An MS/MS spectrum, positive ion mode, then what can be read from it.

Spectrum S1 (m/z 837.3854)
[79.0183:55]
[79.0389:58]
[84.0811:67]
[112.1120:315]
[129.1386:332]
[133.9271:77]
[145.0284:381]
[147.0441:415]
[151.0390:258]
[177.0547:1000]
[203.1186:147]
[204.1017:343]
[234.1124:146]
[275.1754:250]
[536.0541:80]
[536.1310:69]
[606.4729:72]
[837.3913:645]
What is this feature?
Fragments with one fitting formula: 129.1386 C7H17N2+, 112.1120 C7H14N+, 84.0811 C5H10N+, 79.0389 C2H7O3+, 79.0183 C5H3O+. Eluted at 2.3 min.

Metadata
Source: Zea mays, Bacillus subtilis
MS platform: Q-Exactive
Preparation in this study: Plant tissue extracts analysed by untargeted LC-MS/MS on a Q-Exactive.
Material: root
Time: time point T1
Title: Corn Time Laps II
MassIVE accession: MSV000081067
